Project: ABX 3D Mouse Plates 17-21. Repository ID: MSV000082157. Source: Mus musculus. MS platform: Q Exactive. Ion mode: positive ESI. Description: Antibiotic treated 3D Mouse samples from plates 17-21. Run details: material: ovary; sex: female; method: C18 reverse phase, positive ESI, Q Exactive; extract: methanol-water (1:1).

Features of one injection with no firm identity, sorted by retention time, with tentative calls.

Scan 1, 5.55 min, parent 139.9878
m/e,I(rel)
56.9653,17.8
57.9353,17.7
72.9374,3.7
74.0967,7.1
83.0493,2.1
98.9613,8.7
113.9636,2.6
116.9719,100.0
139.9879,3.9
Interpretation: Likely inorganic or metal-containing ion.

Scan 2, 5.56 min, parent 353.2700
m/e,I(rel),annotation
67.0546,65.2,C5H7+
81.0700,95.5,C6H9+
93.0699,51.3,C7H9+
95.0855,82.4,C7H11+
107.0855,52.6,C8H11+
109.1012,46.7,C8H13+
121.1011,50.2,C9H13+
135.1167,46.5,C10H15+
261.2210,100.0,C18H29O+
294.2424,42.7,
Interpretation: A weak lead: MG 18:3, C21H36O4, [M+H]+.

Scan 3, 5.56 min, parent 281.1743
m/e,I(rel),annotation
67.0546,64.6,C5H7+
69.0338,52.6,C4H5O+
81.0699,73.1,C6H9+
93.0698,49.7,C7H9+
95.0856,52.9,C7H11+
107.0854,96.8,C8H11+
133.1016,33.9,C10H13+
135.0805,100.0,C9H11O+
135.1169,38.0,C10H15+
259.0633,47.6,
Interpretation: Tentative composition C16H25O4+.
Ranked candidates for C16H24O4 [M+H]+: 12% CC1CCCC=CC2CC(O)CC2C(O)C=CC(=O)O1; 88% something else

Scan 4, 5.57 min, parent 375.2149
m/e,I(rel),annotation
81.0948,2.7,
95.0856,4.6,C7H11+
109.0650,3.2,C7H9O+
129.0544,10.7,C6H9O3+
131.0855,5.1,C10H11+
143.0856,3.2,C11H11+
247.1301,38.5,C13H20NaO3+
351.1853,5.5,
371.8841,3.2,
375.2143,100.0,C20H32NaO5+ precursor
Interpretation: Tentative composition C20H32NaO5+. A better scan would help confirm this.

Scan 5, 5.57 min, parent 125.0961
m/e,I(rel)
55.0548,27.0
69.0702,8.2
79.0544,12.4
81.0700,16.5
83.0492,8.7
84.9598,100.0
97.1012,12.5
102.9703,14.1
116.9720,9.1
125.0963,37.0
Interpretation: Ion formula C8H13O+; adduct and structure open. Some main peaks are unassigned, so the spectrum may be mixed.

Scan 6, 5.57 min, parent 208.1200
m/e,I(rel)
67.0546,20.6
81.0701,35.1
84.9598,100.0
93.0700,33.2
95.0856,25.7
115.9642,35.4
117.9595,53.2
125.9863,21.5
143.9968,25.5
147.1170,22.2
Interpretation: Not annotated.

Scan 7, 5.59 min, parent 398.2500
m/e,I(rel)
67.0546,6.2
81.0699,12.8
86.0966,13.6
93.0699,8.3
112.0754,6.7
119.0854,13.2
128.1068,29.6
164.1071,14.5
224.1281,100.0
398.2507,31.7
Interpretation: By mass alone: 164.1071 C10H14NO+, 128.1068 C7H14NO+, 119.0854 C9H11+, 112.0754 C6H10NO+, 93.0699 C7H9+, 86.0966 C5H12N+, 81.0699 C6H9+, 67.0546 C5H7+.

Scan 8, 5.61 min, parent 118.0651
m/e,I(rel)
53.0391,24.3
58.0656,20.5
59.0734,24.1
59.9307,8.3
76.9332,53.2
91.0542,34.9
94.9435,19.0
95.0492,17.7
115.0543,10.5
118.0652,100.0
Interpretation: Ion formula C8H8N+; adduct and structure open.

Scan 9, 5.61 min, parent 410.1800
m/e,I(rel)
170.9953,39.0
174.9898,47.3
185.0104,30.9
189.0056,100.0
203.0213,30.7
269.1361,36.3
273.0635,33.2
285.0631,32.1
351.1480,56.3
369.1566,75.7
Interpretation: Not annotated.

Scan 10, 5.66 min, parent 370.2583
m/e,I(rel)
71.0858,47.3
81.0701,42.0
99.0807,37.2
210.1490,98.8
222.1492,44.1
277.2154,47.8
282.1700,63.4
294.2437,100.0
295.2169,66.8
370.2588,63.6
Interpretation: By mass alone: 99.0807 C6H11O+, 81.0701 C6H9+, 71.0858 C5H11+.

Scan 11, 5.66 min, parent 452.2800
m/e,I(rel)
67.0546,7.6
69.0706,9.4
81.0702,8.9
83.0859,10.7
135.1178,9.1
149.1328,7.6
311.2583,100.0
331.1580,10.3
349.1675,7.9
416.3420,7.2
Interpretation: Ranked ion formulas (unconfirmed): C28H38NO4+, score 0.53. If right, neutral C28H37NO4, [M+H]+. If C28H38NO4+: fragments: 149.1328 C11H17+, 83.0859 C6H11+, 81.0702 C6H9+, 69.0706 C5H9+, 67.0546 C5H7+.

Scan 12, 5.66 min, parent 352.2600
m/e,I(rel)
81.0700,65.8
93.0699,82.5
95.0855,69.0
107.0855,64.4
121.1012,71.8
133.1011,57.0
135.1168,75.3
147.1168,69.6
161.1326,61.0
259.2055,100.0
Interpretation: Ranked ion formulas (unconfirmed): C19H34N3O3+, score 0.20. By mass alone: 161.1326 C12H17+, 147.1168 C11H15+, 135.1168 C10H15+, 133.1011 C10H13+, 121.1012 C9H13+, 107.0855 C8H11+, 95.0855 C7H11+, 93.0699 C7H9+, 81.0700 C6H9+.

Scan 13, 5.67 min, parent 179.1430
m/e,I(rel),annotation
56.9653,100.0,
67.0546,47.4,C5H7+
81.0700,73.5,C6H9+
91.0542,39.7,C7H7+
93.0699,36.6,C7H9+
95.0855,66.6,C7H11+
97.9914,37.5,
119.0854,41.1,C9H11+
161.1326,47.5,C12H17+
179.1432,95.6,C12H19O+ precursor
Interpretation: Ion C12H19O+, likely [M+H]+ of C12H18O; structure open.
Ranked candidates for C12H18O [M+H]+: 19% 2-cyclohexylidenecyclohexan-1-one, O=C1CCCCC1=C1CCCCC1; 5% dodeca-2,4,6-trienal, CCCCCC=CC=CC=CC=O; 76% something else

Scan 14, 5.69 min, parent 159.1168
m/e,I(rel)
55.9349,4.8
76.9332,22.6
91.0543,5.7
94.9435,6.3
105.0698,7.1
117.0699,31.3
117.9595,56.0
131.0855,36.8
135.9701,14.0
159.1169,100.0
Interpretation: Ion formula C12H15+; adduct and structure open.

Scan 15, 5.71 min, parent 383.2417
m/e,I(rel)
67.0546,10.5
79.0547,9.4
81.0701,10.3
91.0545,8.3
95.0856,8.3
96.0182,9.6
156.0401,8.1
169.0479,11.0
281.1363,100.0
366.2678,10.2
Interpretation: By mass alone: 95.0856 C7H11+, 91.0545 C7H7+, 81.0701 C6H9+, 79.0547 C6H7+, 67.0546 C5H7+.
